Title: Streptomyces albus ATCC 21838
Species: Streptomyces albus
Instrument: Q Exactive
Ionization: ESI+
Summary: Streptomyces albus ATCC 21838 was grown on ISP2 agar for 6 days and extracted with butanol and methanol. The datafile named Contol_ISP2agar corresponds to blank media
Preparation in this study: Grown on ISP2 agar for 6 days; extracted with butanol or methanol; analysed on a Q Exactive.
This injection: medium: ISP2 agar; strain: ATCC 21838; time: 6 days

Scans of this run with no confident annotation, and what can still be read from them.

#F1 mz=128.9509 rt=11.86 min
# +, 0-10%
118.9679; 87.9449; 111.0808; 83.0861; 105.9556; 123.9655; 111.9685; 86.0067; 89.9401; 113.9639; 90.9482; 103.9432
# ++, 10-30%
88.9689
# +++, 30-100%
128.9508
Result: Likely inorganic or metal-containing ion. Confidence 0.80.

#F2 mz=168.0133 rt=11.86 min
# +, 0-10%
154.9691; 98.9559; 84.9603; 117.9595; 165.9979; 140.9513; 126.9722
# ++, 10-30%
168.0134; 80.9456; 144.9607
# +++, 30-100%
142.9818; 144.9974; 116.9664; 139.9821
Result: Likely inorganic or metal-containing ion. Confidence 0.80.

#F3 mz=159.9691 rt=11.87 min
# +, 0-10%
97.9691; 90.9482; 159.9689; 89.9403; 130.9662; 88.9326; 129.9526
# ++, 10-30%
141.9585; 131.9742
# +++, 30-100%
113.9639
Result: Likely inorganic or metal-containing ion. Confidence 0.80.

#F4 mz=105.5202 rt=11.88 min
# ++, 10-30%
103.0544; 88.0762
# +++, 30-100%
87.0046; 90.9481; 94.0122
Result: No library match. No confident formula.

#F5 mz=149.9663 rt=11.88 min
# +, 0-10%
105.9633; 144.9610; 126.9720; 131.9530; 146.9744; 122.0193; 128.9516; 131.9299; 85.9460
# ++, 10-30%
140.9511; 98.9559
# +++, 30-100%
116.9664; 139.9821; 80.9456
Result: Likely inorganic or metal-containing ion. Confidence 0.80.

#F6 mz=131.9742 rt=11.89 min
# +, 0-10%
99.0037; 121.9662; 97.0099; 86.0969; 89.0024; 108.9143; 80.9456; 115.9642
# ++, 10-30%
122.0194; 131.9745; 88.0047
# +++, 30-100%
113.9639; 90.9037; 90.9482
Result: Likely inorganic or metal-containing ion. Confidence 0.80.

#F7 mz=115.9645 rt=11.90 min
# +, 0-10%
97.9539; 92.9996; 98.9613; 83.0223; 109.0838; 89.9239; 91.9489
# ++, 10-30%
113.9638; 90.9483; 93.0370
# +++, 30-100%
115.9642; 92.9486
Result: Likely inorganic or metal-containing ion. Confidence 0.65.

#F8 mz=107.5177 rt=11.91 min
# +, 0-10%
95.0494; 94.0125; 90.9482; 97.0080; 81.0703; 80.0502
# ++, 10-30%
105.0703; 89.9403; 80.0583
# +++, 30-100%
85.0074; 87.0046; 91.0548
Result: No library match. No confident formula.

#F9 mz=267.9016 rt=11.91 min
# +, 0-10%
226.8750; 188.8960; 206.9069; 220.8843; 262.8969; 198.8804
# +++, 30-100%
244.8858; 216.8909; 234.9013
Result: Likely inorganic or metal-containing ion. Confidence 0.80.

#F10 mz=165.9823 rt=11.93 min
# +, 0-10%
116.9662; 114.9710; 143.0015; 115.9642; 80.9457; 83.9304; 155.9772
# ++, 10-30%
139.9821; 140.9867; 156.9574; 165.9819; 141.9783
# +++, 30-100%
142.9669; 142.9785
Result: Likely inorganic or metal-containing ion. Confidence 0.80.

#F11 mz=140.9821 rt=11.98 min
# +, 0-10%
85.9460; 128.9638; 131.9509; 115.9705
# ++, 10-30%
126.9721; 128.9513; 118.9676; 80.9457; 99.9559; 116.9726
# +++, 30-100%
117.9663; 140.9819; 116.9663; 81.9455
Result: Likely inorganic or metal-containing ion. Confidence 0.80.

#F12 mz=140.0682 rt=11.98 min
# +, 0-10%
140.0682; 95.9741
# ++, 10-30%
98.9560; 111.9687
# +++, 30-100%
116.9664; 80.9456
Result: Likely inorganic or metal-containing ion. Confidence 0.80.

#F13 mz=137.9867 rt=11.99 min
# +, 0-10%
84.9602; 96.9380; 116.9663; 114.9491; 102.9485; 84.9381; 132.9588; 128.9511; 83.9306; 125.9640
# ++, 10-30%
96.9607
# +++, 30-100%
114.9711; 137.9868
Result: Likely inorganic or metal-containing ion. Confidence 0.80.

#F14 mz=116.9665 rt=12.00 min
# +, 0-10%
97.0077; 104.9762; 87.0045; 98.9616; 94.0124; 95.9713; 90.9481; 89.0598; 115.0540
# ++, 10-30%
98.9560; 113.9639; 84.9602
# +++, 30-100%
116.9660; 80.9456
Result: Likely inorganic or metal-containing ion. Confidence 0.80.
